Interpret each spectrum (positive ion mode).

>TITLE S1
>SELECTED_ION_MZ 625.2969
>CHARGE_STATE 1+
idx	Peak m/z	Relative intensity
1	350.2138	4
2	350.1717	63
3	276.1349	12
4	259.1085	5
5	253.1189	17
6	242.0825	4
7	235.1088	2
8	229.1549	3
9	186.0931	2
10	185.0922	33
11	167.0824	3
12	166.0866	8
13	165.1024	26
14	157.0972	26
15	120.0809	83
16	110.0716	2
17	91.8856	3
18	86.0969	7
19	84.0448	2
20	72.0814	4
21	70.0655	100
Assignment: Tentatively NC(=O)CCC(NC(=O)C(N)Cc1ccccc1)C(=O)N1CCCC1C(=O)NC(CO)C(=O)NC(Cc1ccccc1)C(=O)O or a related isomer (C31H40N6O8, [M+H]+). RT 290 s.
Possible structures for C31H40N6O8 [M+H]+ (probability): NC(=O)CCC(NC(=O)C(N)Cc1ccccc1)C(=O)N1CCCC1C(=O)NC(CO)C(=O)NC(Cc1ccccc1)C(=O)O (0.62) | other (0.38)

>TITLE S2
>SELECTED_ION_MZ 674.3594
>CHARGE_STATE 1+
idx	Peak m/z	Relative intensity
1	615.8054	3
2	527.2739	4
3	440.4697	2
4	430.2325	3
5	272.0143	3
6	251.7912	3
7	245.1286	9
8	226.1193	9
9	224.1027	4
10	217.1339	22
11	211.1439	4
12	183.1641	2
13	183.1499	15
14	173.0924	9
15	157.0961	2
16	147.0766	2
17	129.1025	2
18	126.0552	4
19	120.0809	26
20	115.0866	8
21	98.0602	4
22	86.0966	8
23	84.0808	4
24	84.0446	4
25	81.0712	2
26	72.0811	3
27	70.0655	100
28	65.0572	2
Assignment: By mass alone: 173.0924 C7H13N2O3+, 120.0809 C8H10N+, 115.0866 C5H11N2O+, 86.0966 C5H12N+, 70.0655 C4H8N+. Often a marker: 120.0809 (phenylalanine immonium), 70.0655 (proline immonium); isomers are possible. Tentative formulas, best first: C42H48N3O5+, score 0.12. RT 288 s.

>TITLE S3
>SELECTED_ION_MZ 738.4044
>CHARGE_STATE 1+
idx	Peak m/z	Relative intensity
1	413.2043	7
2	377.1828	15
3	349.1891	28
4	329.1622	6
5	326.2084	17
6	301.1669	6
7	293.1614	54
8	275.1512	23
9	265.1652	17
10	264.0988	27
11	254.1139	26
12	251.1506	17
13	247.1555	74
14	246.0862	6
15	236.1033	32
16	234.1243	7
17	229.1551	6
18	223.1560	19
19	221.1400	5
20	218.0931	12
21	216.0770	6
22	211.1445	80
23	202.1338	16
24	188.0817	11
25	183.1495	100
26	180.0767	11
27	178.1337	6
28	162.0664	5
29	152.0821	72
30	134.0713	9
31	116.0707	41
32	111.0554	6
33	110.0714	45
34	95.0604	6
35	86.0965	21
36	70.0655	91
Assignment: Ion C34H56N7O11+, likely [M+H]+ of C34H55N7O11; structure open. RT 287 s.
Possible structures for C34H55N7O11 [M+H]+ (probability): CC(C)CC(NC(=O)C1CCCN1C(=O)C(CC(C)C)NC(=O)C(Cc1cnc[nH]1)NCC(=O)C(O)C(O)C(O)CO)C(=O)N1CCCC1C(=O)O (in silico) (0.13) | other (0.87)

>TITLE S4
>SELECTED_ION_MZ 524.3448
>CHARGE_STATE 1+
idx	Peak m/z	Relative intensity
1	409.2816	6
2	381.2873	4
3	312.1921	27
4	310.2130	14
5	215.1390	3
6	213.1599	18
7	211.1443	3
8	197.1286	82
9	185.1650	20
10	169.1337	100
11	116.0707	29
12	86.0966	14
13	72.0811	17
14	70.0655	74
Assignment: Tentatively CC(C)CC(NC(=O)C(N)C(C)C)C(=O)N1CCCC1C(=O)NC(C(=O)N1CCCC1C(=O)O)C(C)C or a related isomer (C26H45N5O6, [M+H]+). Likely class: Polypeptides. RT 281 s.
Possible structures for C26H45N5O6 [M+H]+ (probability): CC(C)CC(NC(=O)C(N)C(C)C)C(=O)N1CCCC1C(=O)NC(C(=O)N1CCCC1C(=O)O)C(C)C (0.61) | CCC(C)C(NC(=O)C(N)C(C)C)C(=O)N1CCCC1C(=O)NC(C(=O)N1CCCC1C(=O)O)C(C)C (in silico) (0.03) | other (0.36)

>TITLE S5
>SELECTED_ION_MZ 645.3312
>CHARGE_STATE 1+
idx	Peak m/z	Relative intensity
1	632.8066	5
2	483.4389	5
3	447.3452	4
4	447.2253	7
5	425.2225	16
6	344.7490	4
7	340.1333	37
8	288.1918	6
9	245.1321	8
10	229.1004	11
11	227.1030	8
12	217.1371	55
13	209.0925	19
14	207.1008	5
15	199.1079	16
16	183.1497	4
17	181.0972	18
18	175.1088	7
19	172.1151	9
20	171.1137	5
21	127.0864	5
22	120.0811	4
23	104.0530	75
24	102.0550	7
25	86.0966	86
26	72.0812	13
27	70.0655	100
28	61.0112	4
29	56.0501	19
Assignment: Best ion formula, uncertain: C28H49N6O9S+. RT 284 s.
Possible structures for C28H48N6O9S [M+H]+ (probability): CCC(C)C(NC(=O)C(CCSC)NC(=O)C1CCCN1C(=O)C(N)CCC(=O)O)C(=O)NCC(=O)NC(C(=O)O)C(C)C (0.19) | other (0.81)

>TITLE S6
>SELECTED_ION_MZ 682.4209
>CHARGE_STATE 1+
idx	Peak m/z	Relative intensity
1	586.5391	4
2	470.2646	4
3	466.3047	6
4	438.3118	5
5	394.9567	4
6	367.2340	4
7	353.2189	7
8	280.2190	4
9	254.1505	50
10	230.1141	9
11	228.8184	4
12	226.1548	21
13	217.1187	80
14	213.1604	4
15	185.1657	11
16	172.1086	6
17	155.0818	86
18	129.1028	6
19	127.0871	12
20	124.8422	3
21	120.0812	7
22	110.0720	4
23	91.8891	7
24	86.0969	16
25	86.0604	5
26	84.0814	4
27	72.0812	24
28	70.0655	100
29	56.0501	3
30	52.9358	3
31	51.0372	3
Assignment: By mass alone: 155.0818 C7H11N2O2+, 129.1028 C6H13N2O+, 127.0871 C6H11N2O+, 120.0812 C8H10N+, 86.0969 C5H12N+, 86.0604 C4H8NO+, 72.0812 C4H10N+, 70.0655 C4H8N+. Often a marker: 86.0969 (leucine or isoleucine immonium), 70.0655 (proline immonium); isomers are possible. RT 279 s.

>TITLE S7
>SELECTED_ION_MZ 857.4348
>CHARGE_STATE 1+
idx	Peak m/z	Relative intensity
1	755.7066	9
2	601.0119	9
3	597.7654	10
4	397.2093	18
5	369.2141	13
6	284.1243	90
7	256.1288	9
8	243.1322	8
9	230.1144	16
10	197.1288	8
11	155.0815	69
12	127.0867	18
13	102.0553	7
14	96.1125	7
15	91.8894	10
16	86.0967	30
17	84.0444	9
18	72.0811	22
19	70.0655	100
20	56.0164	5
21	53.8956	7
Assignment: By mass alone: 155.0815 C7H11N2O2+, 127.0867 C6H11N2O+, 102.0553 C4H8NO2+, 86.0967 C5H12N+, 84.0444 C4H6NO+, 72.0811 C4H10N+, 70.0655 C4H8N+. Often a marker: 86.0967 (leucine or isoleucine immonium), 70.0655 (proline immonium); isomers are possible. RT 287 s.

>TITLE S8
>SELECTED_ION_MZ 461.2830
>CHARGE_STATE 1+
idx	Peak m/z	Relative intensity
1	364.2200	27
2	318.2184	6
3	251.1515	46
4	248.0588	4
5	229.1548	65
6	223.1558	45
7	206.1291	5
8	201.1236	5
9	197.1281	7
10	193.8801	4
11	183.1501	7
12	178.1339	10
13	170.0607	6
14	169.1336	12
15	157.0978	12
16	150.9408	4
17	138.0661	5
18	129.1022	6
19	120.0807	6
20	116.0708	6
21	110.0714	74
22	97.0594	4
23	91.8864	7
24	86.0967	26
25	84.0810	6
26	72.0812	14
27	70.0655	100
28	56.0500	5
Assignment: By mass alone: 169.1336 C9H17N2O+, 157.0978 C7H13N2O2+, 129.1022 C6H13N2O+, 116.0708 C5H10NO2+, 110.0714 C5H8N3+, 86.0967 C5H12N+, 72.0812 C4H10N+, 70.0655 C4H8N+. Often a marker: 110.0714 (histidine immonium), 86.0967 (leucine or isoleucine immonium), 70.0655 (proline immonium); isomers are possible. RT 285 s.

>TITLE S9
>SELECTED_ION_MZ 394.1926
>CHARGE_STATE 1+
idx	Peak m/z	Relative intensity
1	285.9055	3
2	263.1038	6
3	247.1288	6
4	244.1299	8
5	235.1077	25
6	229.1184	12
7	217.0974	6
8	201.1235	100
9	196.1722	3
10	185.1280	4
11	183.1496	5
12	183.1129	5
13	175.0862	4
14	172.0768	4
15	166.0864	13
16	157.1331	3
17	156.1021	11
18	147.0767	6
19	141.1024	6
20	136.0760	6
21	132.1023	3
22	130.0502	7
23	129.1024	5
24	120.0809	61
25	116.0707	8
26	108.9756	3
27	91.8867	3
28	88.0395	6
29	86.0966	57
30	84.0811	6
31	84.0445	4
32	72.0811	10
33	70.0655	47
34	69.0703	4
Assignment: By mass alone: 156.1021 C8H14NO2+, 147.0767 C5H11N2O3+, 130.0502 C5H8NO3+, 120.0809 C8H10N+, 116.0707 C5H10NO2+, 86.0966 C5H12N+, 72.0811 C4H10N+, 70.0655 C4H8N+. Often a marker: 120.0809 (phenylalanine immonium), 86.0966 (leucine or isoleucine immonium), 70.0655 (proline immonium); isomers are possible. RT 285 s.

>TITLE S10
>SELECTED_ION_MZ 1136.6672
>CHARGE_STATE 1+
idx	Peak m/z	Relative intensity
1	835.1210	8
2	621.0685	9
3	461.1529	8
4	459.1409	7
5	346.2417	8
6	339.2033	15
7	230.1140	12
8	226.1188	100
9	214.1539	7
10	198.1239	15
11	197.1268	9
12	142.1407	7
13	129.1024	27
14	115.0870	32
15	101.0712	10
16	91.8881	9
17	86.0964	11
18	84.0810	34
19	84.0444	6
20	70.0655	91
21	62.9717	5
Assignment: By mass alone: 129.1024 C6H13N2O+, 115.0870 C5H11N2O+, 101.0712 C4H9N2O+, 86.0964 C5H12N+, 84.0810 C5H10N+, 84.0444 C4H6NO+, 70.0655 C4H8N+. Often a marker: 84.0810 (lysine or pipecolate immonium), 70.0655 (proline immonium); isomers are possible. RT 292 s.

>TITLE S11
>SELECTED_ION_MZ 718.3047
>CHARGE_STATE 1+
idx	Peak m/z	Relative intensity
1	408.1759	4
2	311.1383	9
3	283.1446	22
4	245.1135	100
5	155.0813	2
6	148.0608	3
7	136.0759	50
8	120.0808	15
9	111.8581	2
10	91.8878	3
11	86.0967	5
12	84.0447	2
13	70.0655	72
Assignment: By mass alone: 136.0759 C8H10NO+, 120.0808 C8H10N+, 70.0655 C4H8N+. Often a marker: 136.0759 (tyrosine immonium), 70.0655 (proline immonium); isomers are possible. RT 285 s.

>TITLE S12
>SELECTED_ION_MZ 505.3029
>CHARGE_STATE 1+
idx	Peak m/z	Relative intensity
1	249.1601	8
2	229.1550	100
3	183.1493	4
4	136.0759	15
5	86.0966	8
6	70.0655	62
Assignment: Tentatively CCC(C)C(NC(=O)C1CCCN1C(=O)C(NC(=O)C(N)Cc1ccc(O)cc1)C(C)CC)C(=O)O or a related isomer (C26H40N4O6, [M+H]+). RT 289 s.

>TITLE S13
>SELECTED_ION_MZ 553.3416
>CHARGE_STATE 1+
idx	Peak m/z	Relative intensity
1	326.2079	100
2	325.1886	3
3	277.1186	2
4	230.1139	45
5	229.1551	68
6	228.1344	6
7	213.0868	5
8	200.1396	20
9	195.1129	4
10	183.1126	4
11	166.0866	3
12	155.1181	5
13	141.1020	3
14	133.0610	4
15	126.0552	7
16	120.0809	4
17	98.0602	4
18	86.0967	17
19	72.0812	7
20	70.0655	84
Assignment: By mass alone: 155.1181 C8H15N2O+, 126.0552 C6H8NO2+, 86.0967 C5H12N+, 72.0812 C4H10N+, 70.0655 C4H8N+. Often a marker: 86.0967 (leucine or isoleucine immonium), 70.0655 (proline immonium); isomers are possible. RT 276 s.

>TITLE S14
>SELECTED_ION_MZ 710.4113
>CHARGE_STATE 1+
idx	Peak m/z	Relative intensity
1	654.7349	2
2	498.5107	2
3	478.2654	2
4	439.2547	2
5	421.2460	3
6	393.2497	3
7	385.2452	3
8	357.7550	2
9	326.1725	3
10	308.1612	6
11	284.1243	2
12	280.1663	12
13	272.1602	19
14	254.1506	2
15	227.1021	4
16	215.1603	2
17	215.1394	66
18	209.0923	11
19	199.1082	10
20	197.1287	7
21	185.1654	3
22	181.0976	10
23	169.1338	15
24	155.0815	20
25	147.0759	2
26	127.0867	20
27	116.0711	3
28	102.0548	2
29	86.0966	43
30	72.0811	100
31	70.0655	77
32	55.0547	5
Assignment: Likely CC(C)CC(NC(=O)C(NC(=O)C1CCCN1C(=O)C(N)CCC(=O)O)C(C)C)C(=O)NCC(=O)N1CCCC1C(=O)NC(C(=O)O)C(C)C or a close isomer (C33H55N7O10, [M+H]+). RT 286 s.
Possible structures for C33H55N7O10 [M+H]+ (probability): CC(C)CC(NC(=O)C(NC(=O)C1CCCN1C(=O)C(N)CCC(=O)O)C(C)C)C(=O)NCC(=O)N1CCCC1C(=O)NC(C(=O)O)C(C)C (0.74) | other (0.26)

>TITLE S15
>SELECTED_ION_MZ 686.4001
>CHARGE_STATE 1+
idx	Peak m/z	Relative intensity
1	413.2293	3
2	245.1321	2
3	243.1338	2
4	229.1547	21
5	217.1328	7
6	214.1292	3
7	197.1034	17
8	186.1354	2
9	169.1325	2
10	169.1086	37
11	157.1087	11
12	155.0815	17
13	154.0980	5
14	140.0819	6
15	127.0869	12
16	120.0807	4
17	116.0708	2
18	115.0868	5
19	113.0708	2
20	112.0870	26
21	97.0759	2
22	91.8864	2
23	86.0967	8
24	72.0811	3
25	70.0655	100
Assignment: Tentatively CCC(C)C(NC(=O)C1CCCN1C(=O)C(Cc1ccccc1)NC(=O)C1CCCN1C(=O)CNC(=O)C(N)CCCNC(=N)N)C(=O)O or a related isomer (C33H51N9O7, [M+H]+). Likely class: Polypeptides. RT 280 s.
Possible structures for C33H51N9O7 [M+H]+ (probability): CCC(C)C(NC(=O)C1CCCN1C(=O)C(Cc1ccccc1)NC(=O)C1CCCN1C(=O)CNC(=O)C(N)CCCNC(=N)N)C(=O)O (0.60) | other (0.40)

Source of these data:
Acquired on: Q Exactive
Preparation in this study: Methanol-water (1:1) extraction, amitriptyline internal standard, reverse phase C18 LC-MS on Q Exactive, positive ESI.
Treatment: IQ
Method: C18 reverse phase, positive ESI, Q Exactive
Extract: methanol-water (1:1)
Medium: diluted BHI
Setting: anaerobic
Time: 0 h
Run type: medium control
Dataset: Bacteroides thetaiotaomicron
Repository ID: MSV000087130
